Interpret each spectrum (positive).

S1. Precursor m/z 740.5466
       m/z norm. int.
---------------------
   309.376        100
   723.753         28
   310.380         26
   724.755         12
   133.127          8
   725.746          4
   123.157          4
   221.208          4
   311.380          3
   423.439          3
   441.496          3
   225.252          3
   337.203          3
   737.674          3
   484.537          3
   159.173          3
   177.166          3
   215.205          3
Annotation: Tentative composition C38H78NO12+. This scan alone may not settle the call. Much of the strong signal is not assigned to this ion. tR 460 s.

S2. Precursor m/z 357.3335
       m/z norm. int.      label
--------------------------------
   163.074        100
   321.313         63 C22H41O+
   303.304         47  C22H39+
   105.033         29
   195.171         23 C13H23O+
   135.116         16  C10H15+
   139.108         16
   181.159         16 C12H21O+
   237.221         16
   163.147         15  C12H19+
   167.142         14 C11H19O+
   121.098         14
   251.237         14
   219.208         13
   322.321         13
   304.307         13
   223.204         12
   205.196         11
Annotation: C22H45O3+; most likely C22H44O3 as [M+H]+. No structure assigned. Estimated probability 0.94. tR 457 s.
Possible structures for C22H44O3 [M+H]+ (probability): 0.24 22-hydroxydocosanoate, O=C(O)CCCCCCCCCCCCCCCCCCCCCO; 0.08 9-hydroxydocosanoic acid, CCCCCCCCCCCCCC(O)CCCCCCCC(=O)O; 0.68 none of these

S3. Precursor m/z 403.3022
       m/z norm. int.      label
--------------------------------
   171.137        100 C10H19O2+
   172.142         22
   365.139         18
   123.118          8   C9H15+
   275.082          8
   107.075          8
   207.146          8
   137.089          7
   277.196          7 C14H29O5+
   307.303          7
   105.034          7   C7H5O+
   114.097          7
   135.122          6
   173.142          6
   109.104          6
   401.334          6
   127.006          6
   163.074          6 C10H11O2+
Annotation: Tentatively Triethylene glycol bis(2-ethylhexanoate), CCCCC(CC)C(=O)OCCOCCOCCOC(=O)C(CC)CCCC or a related isomer (C22H42O6, [M+H]+). This scan alone may not settle the call. Estimated probability 0.51. tR 446 s.
Possible structures for C22H42O6 [M+H]+ (probability): 0.15 Triethylene glycol bis(2-ethylhexanoate), CCCCC(CC)C(=O)OCCOCCOCCOC(=O)C(CC)CCCC; 0.85 none of these

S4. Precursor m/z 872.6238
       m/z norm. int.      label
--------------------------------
   872.627        100 precursor
   309.277         60 C20H37O2+
   513.352         27
   310.281         19
   365.134         14
   855.609         13 C44H87O15+
   856.596         13 C43H86NO15+
   453.333         11 C30H45O3+
   869.539         10
   371.247          9
   535.339          9
   313.228          8
   177.087          8
   447.299          8  C34H39+
   454.339          8 C22H48NO8+
   514.359          8 C24H52NO10+
   227.124          8
   346.199          8 C20H28NO4+
Annotation: Tentative composition C44H90NO15+. This scan alone may not settle the call. Estimated probability 0.79. tR 457 s.

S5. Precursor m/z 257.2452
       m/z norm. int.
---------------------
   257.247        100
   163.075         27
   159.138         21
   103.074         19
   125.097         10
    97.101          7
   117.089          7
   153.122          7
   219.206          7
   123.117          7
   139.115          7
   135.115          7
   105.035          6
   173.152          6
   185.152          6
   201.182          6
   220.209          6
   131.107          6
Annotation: Tentative composition C16H33O2+. tR 457 s.

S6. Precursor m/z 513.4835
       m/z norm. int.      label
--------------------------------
   257.246        100 C16H33O2+
   239.235         96 C16H31O+
   510.351         28
   275.257         25 C16H35O3+
   240.237         19
   258.247         18
   511.353         17
   221.227         11  C16H29+
   137.130          8
   165.165          7  C12H21+
   276.262          7
   453.337          7
   123.117          7   C9H15+
   471.343          6
   339.298          6
   511.404          6
   125.130          6   C9H17+
   133.098          6
Annotation: The ion is C32H65O4+. This scan alone may not settle the call. Estimated probability 0.94. tR 459 s.

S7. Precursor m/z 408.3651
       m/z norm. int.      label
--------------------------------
   391.340        100 C22H47O5+
   195.121         33 C8H19O5+
   392.344         30
   133.085         19
   177.110         11
   285.276          7
   196.124          5
   151.097          4
   393.347          4
   197.230          3
   303.293          2
Annotation: Tentatively 2-[2-[2-(2-tetradecoxyethoxy)ethoxy]ethoxy]ethanol, CCCCCCCCCCCCCCOCCOCCOCCOCCO or a related isomer (C22H46O5, [M+NH4]+). Estimated probability 0.60. tR 443 s.
Possible structures for C22H46O5 [M+NH4]+ (probability): 0.60 2-[2-[2-(2-tetradecoxyethoxy)ethoxy]ethoxy]ethanol, CCCCCCCCCCCCCCOCCOCCOCCOCCO; 0.40 none of these

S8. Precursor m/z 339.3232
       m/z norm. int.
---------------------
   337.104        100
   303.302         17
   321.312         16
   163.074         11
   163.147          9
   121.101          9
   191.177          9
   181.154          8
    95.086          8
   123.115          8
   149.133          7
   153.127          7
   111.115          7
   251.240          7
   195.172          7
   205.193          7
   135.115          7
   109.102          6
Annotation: Tentative composition C22H43O2+. Much of the strong signal is not assigned to this ion. tR 457 s.

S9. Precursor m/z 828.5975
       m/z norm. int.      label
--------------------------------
   828.605        100 precursor
   309.277         58 C20H37O2+
   310.283         15
   811.578         12 C42H83O14+
   812.586          8
   177.112          3 C8H17O4+
   311.287          3
   307.268          3
   121.103          2
   133.084          2
   353.300          2
   469.326          2
   270.220          2
   570.001          2
   123.080          2
   329.208          2
   155.123          2
   195.144          2
Annotation: Tentatively CCCCCCCCC=CCCCCCCCC(=O)OCCOCCOCCOCCOCCOCCOCCOCCOCCOCCOCCOCCO or a related isomer (C42H82O14, [M+NH4]+). Estimated probability 0.51. tR 457 s.
Possible structures for C42H82O14 [M+NH4]+ (probability): 0.51 CCCCCCCCC=CCCCCCCCC(=O)OCCOCCOCCOCCOCCOCCOCCOCCOCCOCCOCCOCCO; 0.05 CCCCCCCCC=CCCCCCCCC(=O)C(O)COCCOCCOCCOCCOCCOCCOCCOCCOCCOCCOCCO; 0.44 none of these

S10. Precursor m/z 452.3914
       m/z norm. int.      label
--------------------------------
   435.366        100 C24H51O6+
   239.148         29 C10H23O6+
   436.369         26
   133.085         16
   177.112          8
   285.277          7
   413.380          6
   329.303          6
   437.369          6
   221.136          6
   347.309          4
   452.396          4 precursor
   391.340          3
   151.093          3
   195.121          3
   240.154          3
   241.248          2
   197.225          2
Annotation: Tentatively CCCCCCCCCCCCCCOCCOCCOCCOCCOCCO or a related isomer (C24H50O6, [M+NH4]+). Estimated probability 0.52. tR 441 s.
Possible structures for C24H50O6 [M+NH4]+ (probability): 0.52 CCCCCCCCCCCCCCOCCOCCOCCOCCOCCO; 0.48 none of these

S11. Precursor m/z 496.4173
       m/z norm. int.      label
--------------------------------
   479.394        100 C26H55O7+
   480.396         26
   496.419         24 precursor
   283.174         23 C12H27O7+
   177.111         13
   285.277         10
   133.085          8
   481.398          6
   329.304          5
   221.137          4
   239.148          3
   435.365          3
   330.312          2
   241.252          2
   127.149          2
   284.177          2
Annotation: Tentatively 3,6,9,12,15,18-Hexaoxadotriacontan-1-ol, CCCCCCCCCCCCCCOCCOCCOCCOCCOCCOCCO or a related isomer (C26H54O7, [M+NH4]+). Estimated probability 0.66. tR 440 s.
Possible structures for C26H54O7 [M+NH4]+ (probability): 0.66 3,6,9,12,15,18-Hexaoxadotriacontan-1-ol, CCCCCCCCCCCCCCOCCOCCOCCOCCOCCOCCO; 0.34 none of these

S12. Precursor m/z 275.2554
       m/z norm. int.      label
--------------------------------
   257.246        100 C16H33O2+
   275.257         21 precursor
   258.249         20
   103.075          7 C5H11O2+
   117.085          7
   187.162          5
   159.139          5 C9H19O2+
   259.248          5
   201.182          5 C12H25O2+
   219.212          4
   143.106          4
   139.109          3
   155.103          3
   183.161          3
   101.059          3
   123.119          3
   131.101          3
    93.070          3
Annotation: Tentative composition C16H35O3+. Another ion of the same compound would help confirm this. Estimated probability 0.79. tR 458 s.

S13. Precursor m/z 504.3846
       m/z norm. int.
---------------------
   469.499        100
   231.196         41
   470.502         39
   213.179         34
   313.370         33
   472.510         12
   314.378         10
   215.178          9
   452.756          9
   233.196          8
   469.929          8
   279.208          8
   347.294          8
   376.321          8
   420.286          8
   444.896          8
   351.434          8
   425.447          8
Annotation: Tentative composition C27H54NO7+. This scan alone may not settle the call. Much of the strong signal is not assigned to this ion. tR 462 s.

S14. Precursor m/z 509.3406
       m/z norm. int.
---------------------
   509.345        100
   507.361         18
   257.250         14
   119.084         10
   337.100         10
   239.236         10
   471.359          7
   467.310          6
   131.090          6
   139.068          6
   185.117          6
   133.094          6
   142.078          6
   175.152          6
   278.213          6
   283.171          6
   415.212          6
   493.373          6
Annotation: Tentative composition C27H50NaO7+. Another ion of the same compound would help confirm this. tR 460 s.

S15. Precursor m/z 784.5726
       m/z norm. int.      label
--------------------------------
   784.576        100 precursor
   309.275         69 C20H37O2+
   310.280         28
   767.557         16
   768.541         11 C39H78NO13+
    95.084          8   C7H11+
   109.102          6   C8H13+
   627.427          6 C31H63O12+
   781.498          6
   437.348          5 C23H49O7+
    99.048          5
   505.351          5
   133.085          5 C6H13O3+
   353.299          5 C22H41O3+
   341.117          4
   433.212          4
   147.112          4
   337.099          4
Annotation: C40H82NO13+; most likely C40H78O13 as [M+NH4]+. No structure assigned. This scan alone may not settle the call. Estimated probability 0.73. tR 460 s.
Possible structures for C40H78O13 [M+NH4]+ (probability): 0.15 CCCCCCCCC=CCCCCCCCC(=O)OCCOCCOCCOCCOCCOCCOCCOCCOCCOCCOCCO (in silico); 0.85 none of these

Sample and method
Source: Homo sapiens
Instrument: maXis
Sample metadata: material: skin swab
Dataset: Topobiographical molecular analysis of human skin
